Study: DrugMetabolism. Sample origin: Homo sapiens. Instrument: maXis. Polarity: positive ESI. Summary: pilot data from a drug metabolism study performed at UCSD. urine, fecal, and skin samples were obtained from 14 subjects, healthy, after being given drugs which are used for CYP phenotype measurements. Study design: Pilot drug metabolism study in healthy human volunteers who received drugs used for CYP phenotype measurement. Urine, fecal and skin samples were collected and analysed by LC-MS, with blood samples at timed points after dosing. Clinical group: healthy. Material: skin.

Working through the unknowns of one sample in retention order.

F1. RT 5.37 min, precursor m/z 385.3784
Large, 25-100% | 324.3255 [C21H42NO+ (C2H7NO lost)], 385.3782 [precursor]
Small, 0-25% | 325.2710, 325.3280, 326.3313, 383.2798, 383.3126
ID: Likely formula C23H48N2O2 ([M+H]+, ion C23H49N2O2+). This scan alone may not settle the call. Estimated probability 0.71.
Candidates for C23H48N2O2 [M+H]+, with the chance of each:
  0.31 N,N-dimethyl-3-(octadecanoylamino)propan-1-amine oxide, CCCCCCCCCCCCCCCCCC(=O)NCCC[N+](C)(C)[O-]
  0.69 other

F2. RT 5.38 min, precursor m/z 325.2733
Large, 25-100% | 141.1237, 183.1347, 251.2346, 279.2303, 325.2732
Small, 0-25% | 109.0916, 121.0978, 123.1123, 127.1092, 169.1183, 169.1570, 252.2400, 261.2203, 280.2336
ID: A weak lead: FA 18:2;O ethyl ester, C20H36O3, [M+H]+.

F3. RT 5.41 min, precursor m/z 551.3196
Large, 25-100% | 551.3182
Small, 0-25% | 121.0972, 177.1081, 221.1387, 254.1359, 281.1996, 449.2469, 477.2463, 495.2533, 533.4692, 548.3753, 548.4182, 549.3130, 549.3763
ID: Neutral losses: C4H8 to 495.2533. Formula: undetermined. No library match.

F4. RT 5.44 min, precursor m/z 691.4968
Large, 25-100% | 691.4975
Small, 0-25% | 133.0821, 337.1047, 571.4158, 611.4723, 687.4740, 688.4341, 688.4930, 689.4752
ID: Ion formula probably C35H72NaO11+. Another ion of the same compound would help confirm this.

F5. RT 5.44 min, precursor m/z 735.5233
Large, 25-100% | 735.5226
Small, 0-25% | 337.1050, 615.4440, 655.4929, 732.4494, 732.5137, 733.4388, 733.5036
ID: Ion formula probably C37H76NaO12+. Another ion of the same compound would help confirm this.

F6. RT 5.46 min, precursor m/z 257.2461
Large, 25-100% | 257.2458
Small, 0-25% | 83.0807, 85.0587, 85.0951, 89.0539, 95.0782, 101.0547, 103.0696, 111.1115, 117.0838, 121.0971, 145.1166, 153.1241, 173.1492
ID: Ion formula C16H33O2+; adduct and structure open. This scan alone may not settle the call.

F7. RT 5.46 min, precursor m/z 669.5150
Large, 25-100% | 589.4282 [C32H61O9+ (C3H12O2 lost)], 590.4323, 669.5140 [precursor]
Small, 0-25% | 89.0532, 133.0823, 177.1095 [C8H17O4+], 255.2660 [C17H35O+], 299.2946 [C19H39O2+], 343.3207 [C21H43O3+], 459.2804 [C20H43O11+], 591.4363, 666.4397, 667.4346, 667.5099
ID: Likely formula C35H72O11 ([M+H]+, ion C35H73O11+). Likely class: Organooxygen compounds. Estimated probability 0.79.
Candidates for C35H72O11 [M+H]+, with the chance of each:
  0.49 CCCCCCCCCCCCCCCOCCOCCOCCOCCOCCOCCOCCOCCOCCOCCO
  0.51 other

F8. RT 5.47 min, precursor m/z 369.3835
Large, 25-100% | 324.3257 [C21H42NO+ (C2H7N lost)], 369.3839 [precursor]
Small, 0-25% | 324.2754, 325.3300, 326.3322, 367.4038
ID: [M+H]+ of C23H48N2O; a weak lead is Stearamidopropyl dimethylamine, CCCCCCCCCCCCCCCCCC(=O)NCCCN(C)C or something close to it. Likely class: Fatty Acyls. Estimated probability 0.53.
Candidates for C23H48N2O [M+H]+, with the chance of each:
  0.48 Stearamidopropyl dimethylamine, CCCCCCCCCCCCCCCCCC(=O)NCCCN(C)C
  0.52 other

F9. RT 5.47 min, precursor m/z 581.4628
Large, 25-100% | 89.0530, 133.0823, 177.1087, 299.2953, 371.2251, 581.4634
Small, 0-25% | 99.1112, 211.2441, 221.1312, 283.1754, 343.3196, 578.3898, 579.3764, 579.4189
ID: Ion formula probably C31H65O9+. Some main peaks are unassigned, so the spectrum may be mixed.

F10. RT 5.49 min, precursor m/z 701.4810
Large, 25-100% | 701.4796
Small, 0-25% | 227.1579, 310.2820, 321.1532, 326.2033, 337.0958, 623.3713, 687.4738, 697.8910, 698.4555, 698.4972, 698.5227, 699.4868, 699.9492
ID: Ion formula probably C36H70NaO11+. This scan alone may not settle the call.

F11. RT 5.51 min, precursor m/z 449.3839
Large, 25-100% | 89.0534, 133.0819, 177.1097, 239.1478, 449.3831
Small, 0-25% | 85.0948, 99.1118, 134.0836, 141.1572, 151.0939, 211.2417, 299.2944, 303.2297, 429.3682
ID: Ion formula probably C25H53O6+. This scan alone may not settle the call.

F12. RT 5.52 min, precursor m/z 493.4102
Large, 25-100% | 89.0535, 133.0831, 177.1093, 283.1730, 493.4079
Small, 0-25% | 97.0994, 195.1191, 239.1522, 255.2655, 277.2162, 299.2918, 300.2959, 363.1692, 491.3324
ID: Ion formula probably C27H57O7+. Some main peaks are unassigned, so the spectrum may be mixed.

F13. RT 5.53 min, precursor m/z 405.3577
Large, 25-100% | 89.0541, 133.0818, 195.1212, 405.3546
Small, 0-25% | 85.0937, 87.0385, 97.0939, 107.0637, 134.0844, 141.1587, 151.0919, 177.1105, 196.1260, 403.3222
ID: Likely formula C23H48O5 ([M+H]+, ion C23H49O5+).

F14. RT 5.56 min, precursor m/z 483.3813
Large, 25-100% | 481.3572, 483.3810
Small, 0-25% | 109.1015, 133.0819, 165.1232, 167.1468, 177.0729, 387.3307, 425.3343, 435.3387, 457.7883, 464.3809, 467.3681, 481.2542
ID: Ion formula probably C30H52NaO3+. This scan alone may not settle the call.

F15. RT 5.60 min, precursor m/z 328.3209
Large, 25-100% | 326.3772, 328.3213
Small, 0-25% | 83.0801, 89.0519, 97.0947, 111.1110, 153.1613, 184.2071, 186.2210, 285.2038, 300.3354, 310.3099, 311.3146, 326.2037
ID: Ion formula probably C20H42NO2+. Some main peaks are unassigned, so the spectrum may be mixed.

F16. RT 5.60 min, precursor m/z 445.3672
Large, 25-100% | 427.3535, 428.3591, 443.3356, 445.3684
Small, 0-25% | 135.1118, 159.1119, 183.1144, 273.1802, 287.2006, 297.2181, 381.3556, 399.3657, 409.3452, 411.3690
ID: Ion formula probably C29H49O3+.

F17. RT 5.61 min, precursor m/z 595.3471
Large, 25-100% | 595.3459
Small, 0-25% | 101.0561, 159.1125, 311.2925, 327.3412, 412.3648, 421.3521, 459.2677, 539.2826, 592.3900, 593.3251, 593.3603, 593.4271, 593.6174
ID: Ion formula probably C30H52NaO10+. Another ion of the same compound would help confirm this.

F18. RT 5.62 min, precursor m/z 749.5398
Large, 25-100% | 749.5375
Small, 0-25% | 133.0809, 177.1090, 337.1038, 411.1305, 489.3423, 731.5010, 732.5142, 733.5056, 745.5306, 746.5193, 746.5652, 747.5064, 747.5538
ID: Ion formula C38H78NaO12+; adduct and structure open. Another ion of the same compound would help confirm this.

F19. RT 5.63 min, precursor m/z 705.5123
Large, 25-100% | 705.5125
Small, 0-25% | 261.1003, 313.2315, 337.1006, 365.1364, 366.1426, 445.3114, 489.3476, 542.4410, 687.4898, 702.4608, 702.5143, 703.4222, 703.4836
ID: Ion formula probably C36H74NaO11+. Another ion of the same compound would help confirm this.

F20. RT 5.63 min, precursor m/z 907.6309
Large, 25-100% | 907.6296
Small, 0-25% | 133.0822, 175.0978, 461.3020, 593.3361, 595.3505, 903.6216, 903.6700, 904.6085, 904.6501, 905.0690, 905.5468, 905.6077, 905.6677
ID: Ion formula probably C46H92NaO15+. Another ion of the same compound would help confirm this.

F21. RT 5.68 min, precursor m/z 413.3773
Large, 25-100% | 395.3661 [C29H47+ (H2O lost)], 411.3088, 413.3783 [precursor]
Small, 0-25% | 135.1130, 149.1294, 159.1132, 241.1976, 255.2250, 261.2564 [C19H33+ (C10H16O lost)], 275.2709 [C20H35+ (C9H14O lost)], 276.2673, 283.2423 [C21H31+ (C8H18O lost)], 393.3509, 396.3667
ID: Ion formula probably C29H49O+. Estimated probability 0.88.
Candidates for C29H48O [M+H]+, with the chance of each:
  0.14 4,4-dimethyl-8,14-cholestadien-3beta-ol, CC(C)CCCC(C)C1CC=C2C3=C(CCC21C)C1(C)CCC(O)C(C)(C)C1CC3
  0.06 CC(C)CCCC(C)C1CCC2C3=CC=C4CCC(O)CCC4(C)C(CCC21C)C3
  0.80 other

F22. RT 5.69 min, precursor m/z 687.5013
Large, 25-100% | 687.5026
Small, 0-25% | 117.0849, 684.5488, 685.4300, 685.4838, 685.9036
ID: Ion formula probably C36H72NaO10+.

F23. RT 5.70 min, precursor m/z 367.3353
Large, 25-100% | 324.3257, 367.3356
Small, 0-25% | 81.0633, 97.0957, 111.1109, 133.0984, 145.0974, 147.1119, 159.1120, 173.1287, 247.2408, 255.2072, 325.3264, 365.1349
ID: Ion formula probably C27H43+. This scan alone may not settle the call. Some main peaks are unassigned, so the spectrum may be mixed.

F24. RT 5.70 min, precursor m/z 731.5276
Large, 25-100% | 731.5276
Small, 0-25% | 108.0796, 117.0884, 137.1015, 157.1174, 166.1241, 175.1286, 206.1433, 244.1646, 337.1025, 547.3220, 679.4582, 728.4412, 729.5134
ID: Ion formula probably C38H76NaO11+. Another ion of the same compound would help confirm this.

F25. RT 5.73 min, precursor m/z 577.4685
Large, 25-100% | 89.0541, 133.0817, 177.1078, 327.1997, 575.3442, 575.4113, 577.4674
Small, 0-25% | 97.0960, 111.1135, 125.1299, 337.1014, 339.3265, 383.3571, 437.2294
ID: Ion formula probably C32H65O8+. Some main peaks are unassigned, so the spectrum may be mixed.

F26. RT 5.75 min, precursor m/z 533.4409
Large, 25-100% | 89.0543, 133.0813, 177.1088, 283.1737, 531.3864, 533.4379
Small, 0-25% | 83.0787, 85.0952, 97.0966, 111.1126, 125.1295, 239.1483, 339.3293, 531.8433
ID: Ion formula probably C30H61O7+. Some main peaks are unassigned, so the spectrum may be mixed.

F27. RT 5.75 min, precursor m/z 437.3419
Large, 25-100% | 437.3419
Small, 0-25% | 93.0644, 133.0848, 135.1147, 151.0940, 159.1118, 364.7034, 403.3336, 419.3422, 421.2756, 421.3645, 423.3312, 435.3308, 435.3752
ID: Ion formula probably C30H45O2+. This scan alone may not settle the call.

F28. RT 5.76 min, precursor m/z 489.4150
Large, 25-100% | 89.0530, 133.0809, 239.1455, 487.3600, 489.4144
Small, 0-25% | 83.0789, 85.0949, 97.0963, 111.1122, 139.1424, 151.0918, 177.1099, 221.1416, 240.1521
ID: Ion formula probably C28H57O6+. Some main peaks are unassigned, so the spectrum may be mixed.

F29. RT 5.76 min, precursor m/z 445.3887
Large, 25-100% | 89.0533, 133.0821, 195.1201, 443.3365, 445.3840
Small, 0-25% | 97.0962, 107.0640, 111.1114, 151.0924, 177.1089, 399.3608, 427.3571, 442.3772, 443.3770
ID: [M+H]+ of C26H52O5; a weak lead is 2-[2-[2-(2-octadec-9-enoxyethoxy)ethoxy]ethoxy]ethanol, CCCCCCCCC=CCCCCCCCCOCCOCCOCCOCCO or something close to it. Some main peaks are unassigned, so the spectrum may be mixed.
